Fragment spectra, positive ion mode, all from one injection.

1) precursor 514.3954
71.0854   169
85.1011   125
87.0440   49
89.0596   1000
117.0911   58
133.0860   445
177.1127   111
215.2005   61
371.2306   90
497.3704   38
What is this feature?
[M+NH4]+ of C25H52O9; best candidate, uncertain: CCCCCCCCCOCCOCCOCCOCCOCCOCCOCCOCCO. Eluted at 590 s.
Fragment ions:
  71.0854 C5H11+
  85.1011 C6H13+
  87.0440 C4H7O2+
  89.0596 C4H9O2+
  117.0911 C6H13O2+
  133.0860 C6H13O3+
  177.1127 C8H17O4+
  215.2005 C13H27O2+
Structure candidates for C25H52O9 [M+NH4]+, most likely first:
  0.64 CCCCCCCCCOCCOCCOCCOCCOCCOCCOCCOCCO
  0.36 other

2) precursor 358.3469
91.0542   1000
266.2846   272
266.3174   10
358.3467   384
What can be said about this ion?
[M]+ of C25H44N; a weak lead is benzyl-[(E)-hexadec-9-enyl]-dimethylazanium, CCCCCCC=CCCCCCCCC[N+](C)(C)Cc1ccccc1 or something close to it. Eluted at 590 s.
Fragment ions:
  91.0542 C7H7+
  266.2846 C18H36N+ loss of C7H8
  358.3467 C25H44N+ precursor
Structure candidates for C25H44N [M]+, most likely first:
  0.57 benzyl-[(E)-hexadec-9-enyl]-dimethylazanium, CCCCCCC=CCCCCCCCC[N+](C)(C)Cc1ccccc1
  0.43 other

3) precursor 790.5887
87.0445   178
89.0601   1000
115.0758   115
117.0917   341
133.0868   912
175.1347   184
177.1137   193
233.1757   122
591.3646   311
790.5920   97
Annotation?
Likely formula C39H80O14 ([M+NH4]+, ion C39H84NO14+). Eluted at 593 s.
Fragment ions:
  87.0445 C4H7O2+
  89.0601 C4H9O2+
  115.0758 C6H11O2+
  117.0917 C6H13O2+
  133.0868 C6H13O3+
  175.1347 C12H17N+•
  233.1757 C12H25O4+
  790.5920 C39H84NO14+ precursor
Structure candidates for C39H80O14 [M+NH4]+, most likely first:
  0.30 CCCCCCCCCCCCCOCCOCCOCCOCCOCCOCCOCCOCCOCCOCCOCCOCCOCCO
  0.04 CCCCCCCCCCCC(C)OCCOCCOCCOCCOCCOCCOCCOCCOCCOCCOCCOCCOCCO (in silico)
  0.04 CC(C)CCCCCCCCCCOCCOCCOCCOCCOCCOCCOCCOCCOCCOCCOCCOCCOCCO
  0.62 other

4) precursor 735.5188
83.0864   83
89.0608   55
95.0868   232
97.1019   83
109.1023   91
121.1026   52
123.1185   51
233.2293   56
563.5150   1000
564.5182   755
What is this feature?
Likely formula C39H75O10P ([M+H]+, ion C39H76O10P+). Likely class: Glycerophospholipids. Eluted at 595 s.
Fragment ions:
  83.0864 C6H11+
  97.1019 C7H13+
  563.5150 C33H72O4P+

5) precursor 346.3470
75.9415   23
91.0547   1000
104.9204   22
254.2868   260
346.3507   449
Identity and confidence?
Likely formula C24H44N ([M]+, ion C24H44N+). Likely class: Benzene and substituted derivatives. Eluted at 595 s.
Fragment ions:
  91.0547 C7H7+
  346.3507 C24H44N+ precursor
Structure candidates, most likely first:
  0.40 benzyl-dimethyl-pentadecylazanium, CCCCCCCCCCCCCCC[N+](C)(C)Cc1ccccc1 as [M]+
  0.11 benzyl-bis(2-ethylhexyl)-methylazanium, CCCCC(CC)C[N+](C)(Cc1ccccc1)CC(CC)CCCC as [M]+
  0.07 N-benzylheptadecan-1-amine, CCCCCCCCCCCCCCCCCNCc1ccccc1 as [M+H]+
  0.06 benzyl-methyl-dioctylazanium, CCCCCCCC[N+](C)(CCCCCCCC)Cc1ccccc1 as [M]+
  0.03 N-benzyl-N-ethylpentadecan-1-amine, CCCCCCCCCCCCCCCN(CC)Cc1ccccc1 as [M+H]+
  0.33 other

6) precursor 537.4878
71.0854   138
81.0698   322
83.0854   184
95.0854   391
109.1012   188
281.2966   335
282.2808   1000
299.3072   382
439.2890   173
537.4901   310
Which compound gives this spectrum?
By mass alone: 109.1012 C8H13+, 95.0854 C7H11+, 83.0854 C6H11+, 81.0698 C6H9+, 71.0854 C5H11+. Formula: undetermined. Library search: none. Eluted at 598 s.

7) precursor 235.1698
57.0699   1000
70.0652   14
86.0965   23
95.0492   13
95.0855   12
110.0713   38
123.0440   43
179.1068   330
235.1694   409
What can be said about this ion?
[M+H]+ of C15H22O2; best candidate, uncertain: 3,5-Ditert-butyl-4-hydroxybenzaldehyde, CC(C)(C)c1cc(C=O)cc(C(C)(C)C)c1O. Eluted at 599 s.
Fragment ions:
  57.0699 C4H9+
  123.0440 C7H7O2+
  179.1068 C11H15O2+ loss of C4H8
  235.1694 C15H23O2+ precursor
Structure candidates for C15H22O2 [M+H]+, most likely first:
  0.55 3,5-Ditert-butyl-4-hydroxybenzaldehyde, CC(C)(C)c1cc(C=O)cc(C(C)(C)C)c1O
  0.06 3,5-Di-tert-butylsalicylaldehyde, CC(C)(C)c1cc(C=O)c(O)c(C(C)(C)C)c1
  0.39 other

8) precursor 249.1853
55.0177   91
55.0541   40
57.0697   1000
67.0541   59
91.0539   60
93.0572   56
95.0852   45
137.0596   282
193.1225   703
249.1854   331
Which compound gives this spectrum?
Likely formula C16H24O2 ([M+H]+, ion C16H25O2+). Eluted at 600 s.
Fragment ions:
  55.0177 C3H3O+
  55.0541 C4H7+
  57.0697 C4H9+
  67.0541 C5H7+
  91.0539 C7H7+
  95.0852 C7H11+
  137.0596 C8H9O2+
  193.1225 C12H17O2+ loss of C4H8
  249.1854 C16H25O2+ precursor
Structure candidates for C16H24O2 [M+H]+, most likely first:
  0.20 3',5'-Bis(tert-butyl)-4'-hydroxyacetophenone, CC(=O)c1cc(C(C)(C)C)c(O)c(C(C)(C)C)c1
  0.05 1-(3,5-ditert-butyl-2-hydroxyphenyl)ethanone, CC(=O)c1cc(C(C)(C)C)cc(C(C)(C)C)c1O
  0.75 other

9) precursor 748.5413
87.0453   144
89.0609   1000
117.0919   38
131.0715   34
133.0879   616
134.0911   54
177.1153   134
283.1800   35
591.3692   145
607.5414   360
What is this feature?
Tentative composition C36H78NO14+. Eluted at 603 s.

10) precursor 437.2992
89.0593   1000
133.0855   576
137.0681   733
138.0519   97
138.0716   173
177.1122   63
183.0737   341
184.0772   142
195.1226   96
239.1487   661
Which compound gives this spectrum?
Likely formula C22H42N2O5 ([M+Na]+, ion C22H42N2NaO5+). This scan alone may not settle the call. Eluted at 604 s.
Fragment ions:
  137.0681 C5H10N2NaO+
  138.0519 C5H9NNaO2+
  183.0737 C6H12N2NaO3+
  195.1226 C8H19O5+

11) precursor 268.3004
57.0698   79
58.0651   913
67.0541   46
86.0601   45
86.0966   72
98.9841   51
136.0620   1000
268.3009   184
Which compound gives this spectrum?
Composition C18H38N+; not identified further. Possibly formed in the source. Eluted at 604 s.

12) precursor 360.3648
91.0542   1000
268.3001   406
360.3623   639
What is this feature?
Cetalkonium, CCCCCCCCCCCCCCCC[N+](C)(C)Cc1ccccc1 or a close isomer (C25H46N, [M]+). Eluted at 604 s.
Fragment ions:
  91.0542 C7H7+
  268.3001 C18H38N+ loss of C7H8
  360.3623 C25H46N+ precursor
Structure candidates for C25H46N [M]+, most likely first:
  0.94 Cetalkonium, CCCCCCCCCCCCCCCC[N+](C)(C)Cc1ccccc1
  0.06 other

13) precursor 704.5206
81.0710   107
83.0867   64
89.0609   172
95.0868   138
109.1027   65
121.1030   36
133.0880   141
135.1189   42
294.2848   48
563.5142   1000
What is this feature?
Likely formula C38H74NO8P ([M+H]+, ion C38H75NO8P+). Eluted at 605 s.
Fragment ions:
  563.5142 C33H72O4P+
Structure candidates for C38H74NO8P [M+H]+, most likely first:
  0.11 CCCCCCCCCCCCCCCC(=O)OCC(COP(=O)(O)OCCN)OC(=O)CCCCCCCC1CC1CCCCCC
  0.05 CCCCCCCCCCCCCCCC(=O)OC(COC(=O)CCCCCCCC1CC1CCCCCC)COP(=O)(O)OCCN
  0.84 other

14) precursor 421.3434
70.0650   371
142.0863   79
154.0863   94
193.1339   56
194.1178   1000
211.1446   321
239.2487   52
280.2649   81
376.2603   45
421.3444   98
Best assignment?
Tentatively the lipid FA 20:3 amide of ornithine (C25H44N2O3, [M+H]+). Eluted at 606 s.
Fragment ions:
  70.0650 C4H8N+
  142.0863 C7H12NO2+
  154.0863 C8H12NO2+
  193.1339 C11H17N2O+
  194.1178 C11H16NO2+
  211.1446 C11H19N2O2+
  239.2487 C15H31N2+
  280.2649 C18H34NO+
  421.3444 C25H45N2O3+ precursor

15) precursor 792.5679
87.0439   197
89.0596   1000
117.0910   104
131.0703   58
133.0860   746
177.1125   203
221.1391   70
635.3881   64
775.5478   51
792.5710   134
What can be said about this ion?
By mass alone: 133.0860 C6H13O3+, 131.0703 C6H11O3+, 117.0910 C6H13O2+, 89.0596 C4H9O2+, 87.0439 C4H7O2+. Formula: undetermined. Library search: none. Eluted at 606 s.

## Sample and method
Sample origin: Burkholderia
Instrument: Orbitrap ID-X
Method: Orbitrap ID-X LC-MS/MS
Medium: M20
Extract: butanol
Dataset: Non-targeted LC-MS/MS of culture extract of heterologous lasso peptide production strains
